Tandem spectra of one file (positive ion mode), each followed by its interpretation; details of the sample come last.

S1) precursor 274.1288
strong (>30%): 128.071 228.123 [C11H18NO4+ loss of CH2O2] 215.089 274.130 [C12H20NO6+ precursor] 232.929
medium (5-30%): 169.086 [C9H13O3+ loss of C3H7NO3] 229.123 151.076 [C9H11O2+ loss of C3H9NO4] 111.092 100.076 250.939 209.129 84.960 229.003 72.081 109.065 [C7H9O+ loss of C5H11NO5] 204.934 127.087
weak (<5%): 70.065 214.916 88.076 137.059 [C8H9O2+ loss of C4H11NO4]
Interpretation: Tentative composition C12H20NO6+. A better scan would help confirm this. Observed at 0.9 min.

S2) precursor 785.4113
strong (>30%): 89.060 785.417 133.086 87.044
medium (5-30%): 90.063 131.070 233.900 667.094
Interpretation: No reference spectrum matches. No formula scored well. Small ions: 89.060 C4H9O2+, 87.044 C4H7O2+. Observed at 2.2 min.

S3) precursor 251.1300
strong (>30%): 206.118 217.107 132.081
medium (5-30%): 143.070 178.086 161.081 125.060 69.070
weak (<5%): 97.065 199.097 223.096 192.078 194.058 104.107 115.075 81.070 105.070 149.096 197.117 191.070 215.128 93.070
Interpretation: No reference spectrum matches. No formula scored well. Small ions: 132.081 C9H10N+, 69.070 C5H9+. Observed at 1.7 min.

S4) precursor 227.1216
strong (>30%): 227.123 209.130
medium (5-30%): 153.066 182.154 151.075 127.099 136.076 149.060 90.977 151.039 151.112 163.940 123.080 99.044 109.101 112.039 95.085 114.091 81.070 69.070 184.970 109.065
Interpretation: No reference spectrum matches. No formula scored well. Small ions: 109.101 C8H13+, 95.085 C7H11+, 81.070 C6H9+, 69.070 C5H9+. Observed at 1.2 min.

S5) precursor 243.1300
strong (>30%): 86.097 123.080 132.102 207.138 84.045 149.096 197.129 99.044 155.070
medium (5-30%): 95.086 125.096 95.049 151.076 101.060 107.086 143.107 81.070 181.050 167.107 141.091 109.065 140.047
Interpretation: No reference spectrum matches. No formula scored well. Small ions: 86.097 C5H12N+. Observed at 1.8 min.

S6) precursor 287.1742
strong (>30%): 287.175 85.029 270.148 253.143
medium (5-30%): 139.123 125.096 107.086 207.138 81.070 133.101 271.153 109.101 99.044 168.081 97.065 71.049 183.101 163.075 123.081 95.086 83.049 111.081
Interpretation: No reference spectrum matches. No formula scored well. Neutral losses: NH3 to 270.148. Small ions: 139.123 C8H15N2+, 133.101 C10H13+, 109.101 C8H13+, 107.086 C8H11+, 95.086 C7H11+, 85.029 C4H5O2+, 81.070 C6H9+. Observed at 2.5 min.

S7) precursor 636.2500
strong (>30%): 310.128 [C15H20NO6+] 75.044 [C3H7O2+] 292.117 [C15H18NO5+]
medium (5-30%): 166.086 [C9H12NO2+] 264.123 [C14H18NO4+] 120.081 [C8H10N+] 472.180 [C21H30NO11+ loss of C6H12O5] 244.097 [C14H14NO3+] 438.909 500.217 477.084 [C18H21O15+ loss of C9H21NO] 290.306 182.019 132.080 [C9H10N+] 386.330 179.891 196.905 65.073
Interpretation: C27H42NO16+; most likely C27H41NO16 as [M+H]+. No structure assigned. Observed at 1.3 min.

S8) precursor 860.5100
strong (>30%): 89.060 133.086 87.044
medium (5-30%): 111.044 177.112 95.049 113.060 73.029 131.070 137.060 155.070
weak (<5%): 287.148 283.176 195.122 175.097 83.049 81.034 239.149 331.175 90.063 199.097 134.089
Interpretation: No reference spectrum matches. No formula scored well. Small ions: 89.060 C4H9O2+, 87.044 C4H7O2+, 73.029 C3H5O2+. Observed at 2.1 min.

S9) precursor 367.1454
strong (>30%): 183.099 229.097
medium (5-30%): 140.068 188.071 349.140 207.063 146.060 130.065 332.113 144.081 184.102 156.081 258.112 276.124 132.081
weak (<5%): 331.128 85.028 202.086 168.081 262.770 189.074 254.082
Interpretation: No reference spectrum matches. No formula scored well. Small ions: 156.081 C11H10N+, 144.081 C10H10N+, 132.081 C9H10N+, 130.065 C9H8N+. Observed at 1.1 min.

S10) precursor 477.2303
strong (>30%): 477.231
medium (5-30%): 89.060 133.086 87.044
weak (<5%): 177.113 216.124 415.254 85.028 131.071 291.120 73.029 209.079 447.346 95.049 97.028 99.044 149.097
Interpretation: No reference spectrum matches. No formula scored well. Small ions: 89.060 C4H9O2+, 87.044 C4H7O2+, 85.028 C4H5O2+. Observed at 1.9 min.

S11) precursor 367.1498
strong (>30%): 188.071 [C11H10NO2+ loss of C6H13NO5] 229.097 [C13H13N2O2+ loss of C4H10O5] 349.140 [C17H21N2O6+ loss of H2O] 144.081 [C10H10N+] 146.060 [C9H8NO+] 332.111 [C17H18NO6+ loss of H2O + NH3] 140.068
medium (5-30%): 276.123 [C15H18NO4+ loss of C2H5NO3] 130.065 [C9H8N+] 156.081 [C11H10N+] 258.113 [C15H16NO3+ loss of C2H7NO4] 85.029 [C4H5O2+] 331.128 [C17H19N2O5+ loss of 2 H2O] 202.086 [C12H12NO2+ loss of C5H11NO5] 218.067 [C8H12NO6+ loss of C9H11NO] 230.101 132.081 [C9H10N+] 183.092 [C12H11N2+ loss of C5H12O7] 303.134 [C16H19N2O4+ loss of CH2O2 + H2O] 189.074 333.116 350.144
Interpretation: [M+H]+ of C17H22N2O7; probably 1-beta-D-Glucopyranosyl-L-tryptophan, NC(Cc1cn(C2OC(CO)C(O)C(O)C2O)c2ccccc12)C(=O)O or a near isomer. Observed at 0.9 min.
Candidates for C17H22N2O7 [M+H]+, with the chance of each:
- 0.30 Tryptophan 2-C-mannoside, NC(Cc1c(C2OC(CO)C(O)C(O)C2O)[nH]c2ccccc12)C(=O)O
- 0.22 1-beta-D-Glucopyranosyl-L-tryptophan, NC(Cc1cn(C2OC(CO)C(O)C(O)C2O)c2ccccc12)C(=O)O
- 0.03 O=C(O)C1Cc2c([nH]c3ccccc23)C(C(O)C(O)C(O)C(O)CO)N1
- 0.45 none of these

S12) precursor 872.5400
strong (>30%): 89.060 [C4H9O2+] 133.086 [C6H13O3+]
medium (5-30%): 87.044 [C4H7O2+] 177.112 [C8H17O4+] 131.070 [C6H11O3+]
weak (<5%): 90.063 175.097 73.065 134.089 447.347 117.091 221.139 73.029 107.070 113.060
Interpretation: Likely OCCOCCOCCOCCOCCOCCOCCOCCOCCOCCOCCOCCOCCOCCOCCOCCOCCOCCOCCO (C38H78O20, [M+NH4]+). Observed at 2.3 min.
Candidates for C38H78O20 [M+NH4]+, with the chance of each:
- 0.73 OCCOCCOCCOCCOCCOCCOCCOCCOCCOCCOCCOCCOCCOCCOCCOCCOCCOCCOCCO
- 0.27 none of these

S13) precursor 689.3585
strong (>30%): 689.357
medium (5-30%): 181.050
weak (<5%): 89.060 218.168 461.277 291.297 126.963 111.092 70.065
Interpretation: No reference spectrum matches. No formula scored well. Small ions: 111.092 C6H11N2+, 89.060 C4H9O2+, 70.065 C4H8N+. Observed at 1.9 min.

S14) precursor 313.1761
strong (>30%): 313.176 [C15H25N2O5+ precursor] 251.139 [C13H19N2O3+ loss of C2H6O2]
medium (5-30%): 269.149 [C13H21N2O4+ loss of C2H4O] 295.165 [C15H23N2O4+ loss of H2O] 252.142
weak (<5%): 270.152 296.169 233.129 [C13H17N2O2+ loss of C2H8O3] 89.060 [C4H9O2+] 223.144 [C12H19N2O2+ loss of C3H6O3] 101.060 [C5H9O2+] 103.039 [C4H7O3+] 87.044 177.139 215.060 195.065 133.086 233.166 95.049 73.029 70.066 193.134
Interpretation: Tentative composition C15H25N2O5+. Observed at 1.6 min.

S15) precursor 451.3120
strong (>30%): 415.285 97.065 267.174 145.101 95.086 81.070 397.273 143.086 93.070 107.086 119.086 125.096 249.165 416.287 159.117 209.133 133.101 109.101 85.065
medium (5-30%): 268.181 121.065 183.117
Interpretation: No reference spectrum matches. No formula scored well. Small ions: 159.117 C12H15+, 145.101 C11H13+, 143.086 C11H11+, 133.101 C10H13+, 119.086 C9H11+, 109.101 C8H13+, 107.086 C8H11+, 95.086 C7H11+, 93.070 C7H9+, 81.070 C6H9+. Observed at 2.7 min.

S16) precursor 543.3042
strong (>30%): 181.050 [C9H9O4+] 89.060 [C4H9O2+] 167.070 [C9H11O3+] 133.086 [C6H13O3+]
medium (5-30%): 87.044 [C4H7O2+] 99.044 [C5H7O2+] 155.071 [C8H11O3+] 111.044 [C6H7O2+] 69.034 [C4H5O+] 199.060 [C9H11O5+] 83.049 [C5H7O+] 125.060 [C7H9O2+] 177.112 [C8H17O4+] 325.092 81.034 [C5H5O+]
weak (<5%): 73.029 [C3H5O2+] 182.053 131.070 [C6H11O3+] 343.103 447.347 173.081 137.060
Interpretation: C24H47O13+; most likely C24H46O13 as [M+H]+. No structure assigned. Observed at 2.0 min.
Candidates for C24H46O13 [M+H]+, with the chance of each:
- 0.09 OCCOCCOCCOCCOCCOC1COC2C(OCCOCCOCCOCCO)COC12 (in silico)
- 0.04 O=C(O)CCCCC(=O)OCCOCCOCCOCCOCCOCCOCCOCCOCCO
- 0.87 none of these

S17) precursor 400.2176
strong (>30%): 103.039 [C4H7O3+] 89.060 [C4H9O2+] 140.068 147.065 [C6H11O4+] 279.144 [C12H23O7+ loss of C4H11NO3] 133.086 [C6H13O3+]
medium (5-30%): 73.029 [C3H5O2+] 309.155 [C13H25O8+ loss of C3H9NO2] 341.118 87.044 [C4H7O2+] 255.170 355.159 [C14H27O10+ loss of C2H7N] 103.075 [C5H11O2+] 191.091 [C8H15O5+] 235.118 [C10H19O6+ loss of C6H15NO4] 239.176 70.065 330.107 341.154 99.044 [C5H7O2+] 381.192 85.029 [C4H5O2+]
Interpretation: C16H34NO10+; most likely C16H30O10 as [M+NH4]+. No structure assigned. Observed at 1.8 min.

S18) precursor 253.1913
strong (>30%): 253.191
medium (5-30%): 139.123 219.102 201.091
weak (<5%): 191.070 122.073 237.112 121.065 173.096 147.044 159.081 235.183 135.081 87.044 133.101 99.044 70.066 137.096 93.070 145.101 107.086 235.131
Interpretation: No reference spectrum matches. No formula scored well. Small ions: 145.101 C11H13+, 139.123 C8H15N2+, 133.101 C10H13+, 107.086 C8H11+, 93.070 C7H9+, 87.044 C4H7O2+, 70.066 C4H8N+. Observed at 2.4 min.

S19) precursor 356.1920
strong (>30%): 103.039 [C4H7O3+] 89.060 [C4H9O2+] 73.029 [C3H5O2+] 265.129 [C11H21O7+ loss of C3H9NO2] 133.086 [C6H13O3+] 297.091
medium (5-30%): 311.132 [C12H23O9+ loss of C2H7N] 339.188 70.065 103.075 [C5H11O2+] 87.044 [C4H7O2+] 337.174 147.065 [C6H11O4+] 191.092 [C8H15O5+ loss of C6H15NO4] 265.153 112.087 177.112 [C8H17O4+ loss of C6H13NO5] 211.144 99.044 [C5H7O2+] 249.185
weak (<5%): 176.891 217.039
Interpretation: Tentative composition C14H30NO9+. Observed at 1.6 min.

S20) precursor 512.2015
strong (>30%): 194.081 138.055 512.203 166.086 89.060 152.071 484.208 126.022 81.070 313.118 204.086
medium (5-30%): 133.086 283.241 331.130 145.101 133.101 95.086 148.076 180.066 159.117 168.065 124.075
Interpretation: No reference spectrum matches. Tentative formulas, best first: C24H35NO9P+, score 0.21. Neutral losses: CO to 484.208. Small ions: 159.117 C12H15+, 145.101 C11H13+, 133.101 C10H13+, 95.086 C7H11+, 89.060 C4H9O2+, 81.070 C6H9+. Observed at 2.6 min.

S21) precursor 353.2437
strong (>30%): 353.244 [C19H33N2O4+ precursor]
medium (5-30%): 335.233 [C19H31N2O3+ loss of H2O] 336.236
weak (<5%): 105.034 [C7H5O+] 317.223 [C19H29N2O2+ loss of 2 H2O] 237.110 59.050 [C3H7O+] 149.060 [C9H9O2+] 107.085 [C8H11+] 262.181 [C16H24NO2+ loss of C3H9NO2] 125.096 [C8H13O+] 230.071 95.086 [C7H11+] 99.044 [C5H7O2+] 308.222 [C18H30NO3+ loss of CH3NO] 109.065 [C7H9O+] 335.190 280.190 [C16H26NO3+ loss of C3H7NO] 95.049 [C6H7O+] 81.070 [C6H9+] 135.080 [C9H11O+] 133.101 [C10H13+]
Interpretation: Tentative composition C19H33N2O4+. Observed at 2.4 min.

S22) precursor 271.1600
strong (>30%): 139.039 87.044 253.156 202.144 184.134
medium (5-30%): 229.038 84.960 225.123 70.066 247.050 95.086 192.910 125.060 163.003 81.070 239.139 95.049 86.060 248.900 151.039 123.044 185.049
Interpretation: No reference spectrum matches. No formula scored well. Small ions: 86.060 C4H8NO+, 70.066 C4H8N+. Observed at 1.4 min.

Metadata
Sample origin: Homo sapiens
Mass spectrometer: Q Exactive
This injection: extract: ethanol-water (9:1); material: feces; method: C18 reverse phase, positive ESI, Q Exactive; time: day 5
